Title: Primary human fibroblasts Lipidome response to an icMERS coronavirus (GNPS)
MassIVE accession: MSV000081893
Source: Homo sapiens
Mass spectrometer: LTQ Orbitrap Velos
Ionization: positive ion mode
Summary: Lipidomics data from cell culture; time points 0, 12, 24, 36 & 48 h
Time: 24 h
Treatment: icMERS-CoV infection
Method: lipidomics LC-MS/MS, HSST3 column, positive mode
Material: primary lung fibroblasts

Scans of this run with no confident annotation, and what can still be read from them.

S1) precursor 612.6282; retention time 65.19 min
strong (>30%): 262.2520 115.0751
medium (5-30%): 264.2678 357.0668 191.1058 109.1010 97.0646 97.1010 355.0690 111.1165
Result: Ranked ion formulas (unconfirmed): C39H82NO3+ (score 0.82, explains 72%). Under C39H82NO3+: fragment formulas: 264.2678 C18H34N+, 262.2520 C18H32N+, 115.0751 C6H11O2+, 111.1165 C8H15+, 109.1010 C8H13+, 97.1010 C7H13+, 97.0646 C6H9O+.

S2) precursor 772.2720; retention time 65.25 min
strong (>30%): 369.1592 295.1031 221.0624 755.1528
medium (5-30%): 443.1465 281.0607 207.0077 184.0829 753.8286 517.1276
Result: Reads as siloxane background ion. This scan alone may not settle the call.

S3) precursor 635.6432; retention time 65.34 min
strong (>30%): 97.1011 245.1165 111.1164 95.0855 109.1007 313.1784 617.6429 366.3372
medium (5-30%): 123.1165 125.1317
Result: Low-mass fragments fit 125.1317 C9H17+, 123.1165 C9H15+, 111.1164 C8H15+, 109.1007 C8H13+, 97.1011 C7H13+, 95.0855 C7H11+.

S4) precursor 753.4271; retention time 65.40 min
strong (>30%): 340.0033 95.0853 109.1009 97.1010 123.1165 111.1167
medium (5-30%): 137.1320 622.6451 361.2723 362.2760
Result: Low-mass fragments fit 137.1320 C10H17+, 123.1165 C9H15+, 111.1167 C8H15+, 109.1009 C8H13+, 97.1010 C7H13+, 95.0853 C7H11+.

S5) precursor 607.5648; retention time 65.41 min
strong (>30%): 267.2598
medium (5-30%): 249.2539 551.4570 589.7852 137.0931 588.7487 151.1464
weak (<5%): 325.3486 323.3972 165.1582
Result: Ion formula probably C39H75O4+. This scan alone may not settle the call.

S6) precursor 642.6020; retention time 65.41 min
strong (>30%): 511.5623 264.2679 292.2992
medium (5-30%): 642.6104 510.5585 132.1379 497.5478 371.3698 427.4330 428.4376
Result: Ion formula probably C39H80NO5+.
Annotated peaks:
510.5585 C34H72NO+
292.2992 C20H38N+
264.2679 C18H34N+
132.1379 C7H18NO+

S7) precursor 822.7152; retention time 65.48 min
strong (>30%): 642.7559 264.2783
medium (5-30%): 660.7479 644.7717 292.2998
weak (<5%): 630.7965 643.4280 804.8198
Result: Ion formula probably C50H96NO7+. Some main peaks are unassigned, so the spectrum may be mixed.

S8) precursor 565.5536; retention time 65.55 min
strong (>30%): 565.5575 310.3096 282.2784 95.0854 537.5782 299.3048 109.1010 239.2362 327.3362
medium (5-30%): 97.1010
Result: Low-mass fragments fit 109.1010 C8H13+, 97.1010 C7H13+, 95.0854 C7H11+.

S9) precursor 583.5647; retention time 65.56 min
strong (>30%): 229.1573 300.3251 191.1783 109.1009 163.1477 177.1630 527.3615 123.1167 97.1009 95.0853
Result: Low-mass fragments fit 163.1477 C12H19+, 123.1167 C9H15+, 109.1009 C8H13+, 97.1009 C7H13+, 95.0853 C7H11+.

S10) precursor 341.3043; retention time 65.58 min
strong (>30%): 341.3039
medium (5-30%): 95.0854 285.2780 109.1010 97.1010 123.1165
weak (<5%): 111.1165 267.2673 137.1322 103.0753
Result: Likely the lipid MG 18:0 (C21H42O4, [M+H-H2O]+).
Annotated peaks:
341.3039 C21H41O3+ (precursor)
285.2780 C18H37O2+ (C3H4O lost)
267.2673 C18H35O+ (C3H6O2 lost)
137.1322 C10H17+
123.1165 C9H15+
111.1165 C8H15+
109.1010 C8H13+
103.0753 C5H11O2+
97.1010 C7H13+
95.0854 C7H11+

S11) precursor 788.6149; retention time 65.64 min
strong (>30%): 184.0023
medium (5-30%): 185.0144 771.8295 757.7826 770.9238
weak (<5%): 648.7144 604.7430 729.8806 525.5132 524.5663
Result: Ion formula probably C44H87NO8P+.

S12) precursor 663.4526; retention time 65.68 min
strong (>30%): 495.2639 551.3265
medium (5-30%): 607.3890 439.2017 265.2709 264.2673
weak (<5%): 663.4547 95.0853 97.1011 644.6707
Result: Likely Tris(2,4-di-tert-butylphenyl)phosphate, CC(C)(C)c1ccc(OP(=O)(Oc2ccc(C(C)(C)C)cc2C(C)(C)C)Oc2ccc(C(C)(C)C)cc2C(C)(C)C)c(C(C)(C)C)c1 or a close isomer (C42H63O4P, [M+H]+). Class: Organic phosphoric acids and derivatives.
Annotated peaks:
663.4547 C42H64O4P+ (precursor)
607.3890 C38H56O4P+ (C4H8 lost)
551.3265 C34H48O4P+
495.2639 C30H40O4P+
439.2017 C26H32O4P+
Possible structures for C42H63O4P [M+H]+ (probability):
Tris(2,4-di-tert-butylphenyl)phosphate, CC(C)(C)c1ccc(OP(=O)(Oc2ccc(C(C)(C)C)cc2C(C)(C)C)Oc2ccc(C(C)(C)C)cc2C(C)(C)C)c(C(C)(C)C)c1 0.39
tris(3,5-ditert-butylphenyl) phosphate, CC(C)(C)c1cc(OP(=O)(Oc2cc(C(C)(C)C)cc(C(C)(C)C)c2)Oc2cc(C(C)(C)C)cc(C(C)(C)C)c2)cc(C(C)(C)C)c1 0.04
not listed 0.57

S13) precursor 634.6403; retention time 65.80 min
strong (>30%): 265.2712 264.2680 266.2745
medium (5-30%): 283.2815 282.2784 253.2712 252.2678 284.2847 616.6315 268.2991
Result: Ion formula probably C42H82NO2+. The selected precursor is its M+2 isotope peak.

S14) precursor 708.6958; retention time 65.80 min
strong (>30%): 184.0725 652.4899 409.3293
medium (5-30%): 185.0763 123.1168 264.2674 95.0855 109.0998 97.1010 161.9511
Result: Low-mass fragments fit 123.1168 C9H15+, 97.1010 C7H13+, 95.0855 C7H11+.

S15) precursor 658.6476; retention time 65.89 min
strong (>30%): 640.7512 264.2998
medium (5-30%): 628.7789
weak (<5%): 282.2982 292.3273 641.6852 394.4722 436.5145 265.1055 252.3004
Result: The ion is C44H84NO2+. This scan alone may not settle the call. Some main peaks are unassigned, so the spectrum may be mixed.

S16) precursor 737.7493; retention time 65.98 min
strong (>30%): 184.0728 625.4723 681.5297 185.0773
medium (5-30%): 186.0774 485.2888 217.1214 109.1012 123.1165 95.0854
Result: Low-mass fragments fit 123.1165 C9H15+, 109.1012 C8H13+, 95.0854 C7H11+.

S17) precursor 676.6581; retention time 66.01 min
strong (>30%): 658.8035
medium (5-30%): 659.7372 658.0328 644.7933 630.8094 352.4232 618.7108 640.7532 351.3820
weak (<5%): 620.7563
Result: Ion formula probably C44H86NO3+. This scan alone may not settle the call.

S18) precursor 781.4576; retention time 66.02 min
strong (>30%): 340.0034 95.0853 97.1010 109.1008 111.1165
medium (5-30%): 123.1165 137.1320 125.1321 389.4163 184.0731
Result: Low-mass fragments fit 137.1320 C10H17+, 125.1321 C9H17+, 123.1165 C9H15+, 111.1165 C8H15+, 109.1008 C8H13+, 97.1010 C7H13+, 95.0853 C7H11+.

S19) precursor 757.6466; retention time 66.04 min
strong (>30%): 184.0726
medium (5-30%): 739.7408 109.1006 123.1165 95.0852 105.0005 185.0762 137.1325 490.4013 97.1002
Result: Low-mass fragments fit 137.1325 C10H17+, 123.1165 C9H15+, 97.1002 C7H13+, 95.0852 C7H11+.

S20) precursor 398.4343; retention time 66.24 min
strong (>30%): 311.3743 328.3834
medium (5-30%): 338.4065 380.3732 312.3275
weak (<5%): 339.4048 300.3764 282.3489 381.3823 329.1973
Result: Ion formula probably C26H56NO+. This scan alone may not settle the call. Some main peaks are unassigned, so the spectrum may be mixed.

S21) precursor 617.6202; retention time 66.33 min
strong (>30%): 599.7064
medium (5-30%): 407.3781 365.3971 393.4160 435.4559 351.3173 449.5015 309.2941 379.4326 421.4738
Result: Ion formula probably C42H81O2+. This ion alone may not settle the call.

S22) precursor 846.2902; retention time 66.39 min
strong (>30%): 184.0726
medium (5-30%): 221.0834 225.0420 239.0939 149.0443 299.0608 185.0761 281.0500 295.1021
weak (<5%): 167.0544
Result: Reads as siloxane background ion.

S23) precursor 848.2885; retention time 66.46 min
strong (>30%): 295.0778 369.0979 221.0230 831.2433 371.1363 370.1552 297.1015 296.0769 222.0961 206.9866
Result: Reads as siloxane background ion. This scan alone may not settle the call.

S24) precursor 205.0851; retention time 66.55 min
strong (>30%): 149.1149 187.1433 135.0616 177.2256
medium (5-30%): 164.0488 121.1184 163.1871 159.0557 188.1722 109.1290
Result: The ion is C12H13O3+. This scan alone may not settle the call. Some main peaks are unassigned, so the spectrum may be mixed.

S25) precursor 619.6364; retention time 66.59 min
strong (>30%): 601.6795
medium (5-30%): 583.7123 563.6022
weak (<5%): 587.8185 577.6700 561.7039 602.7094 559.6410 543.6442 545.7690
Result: The ion is C42H83O2+. This scan alone may not settle the call.

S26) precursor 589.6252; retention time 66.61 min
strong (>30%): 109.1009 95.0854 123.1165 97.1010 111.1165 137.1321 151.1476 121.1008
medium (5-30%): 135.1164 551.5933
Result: Ranked ion formulas (unconfirmed): C41H81O+ (score 0.50, explains 92%). Top candidate: [M+H]+ of C41H80O. Under C41H81O+: fragment formulas: 151.1476 C11H19+, 137.1321 C10H17+, 135.1164 C10H15+, 123.1165 C9H15+, 121.1008 C9H13+, 111.1165 C8H15+, 109.1009 C8H13+, 97.1010 C7H13+, 95.0854 C7H11+.

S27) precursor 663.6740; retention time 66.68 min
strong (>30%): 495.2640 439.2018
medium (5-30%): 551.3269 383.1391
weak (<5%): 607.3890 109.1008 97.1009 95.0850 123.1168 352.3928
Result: Ion formula probably C43H87N2O2+. This ion alone may not settle the call. Some main peaks are unassigned, so the spectrum may be mixed.

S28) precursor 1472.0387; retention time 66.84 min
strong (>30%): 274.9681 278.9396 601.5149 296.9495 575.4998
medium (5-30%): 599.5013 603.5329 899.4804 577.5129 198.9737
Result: Unassigned.

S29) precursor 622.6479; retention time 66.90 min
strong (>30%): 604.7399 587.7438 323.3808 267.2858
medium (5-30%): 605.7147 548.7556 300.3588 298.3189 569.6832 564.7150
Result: Ion formula probably C41H84NO2+. This scan alone may not settle the call.

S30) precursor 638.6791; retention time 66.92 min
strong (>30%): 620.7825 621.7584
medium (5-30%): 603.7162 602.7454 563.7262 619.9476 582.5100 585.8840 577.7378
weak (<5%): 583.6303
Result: Ion formula probably C42H88NO2+. This scan alone may not settle the call.

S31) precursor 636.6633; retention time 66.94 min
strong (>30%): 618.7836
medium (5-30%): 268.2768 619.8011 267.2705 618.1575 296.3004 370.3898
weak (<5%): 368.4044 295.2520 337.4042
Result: The ion is C42H86NO2+. This scan alone may not settle the call.

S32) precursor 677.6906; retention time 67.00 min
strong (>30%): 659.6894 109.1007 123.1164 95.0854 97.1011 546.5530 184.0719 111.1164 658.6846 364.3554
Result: Low-mass fragments fit 123.1164 C9H15+, 111.1164 C8H15+, 109.1007 C8H13+, 97.1011 C7H13+, 95.0854 C7H11+.

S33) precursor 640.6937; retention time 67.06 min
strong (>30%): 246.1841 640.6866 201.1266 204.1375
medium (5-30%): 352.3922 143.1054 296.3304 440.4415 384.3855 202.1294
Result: No confident match or formula.

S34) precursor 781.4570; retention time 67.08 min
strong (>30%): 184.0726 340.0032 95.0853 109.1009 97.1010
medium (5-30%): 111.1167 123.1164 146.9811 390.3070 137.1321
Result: Low-mass fragments fit 137.1321 C10H17+, 123.1164 C9H15+, 111.1167 C8H15+, 109.1009 C8H13+, 97.1010 C7H13+, 95.0853 C7H11+.
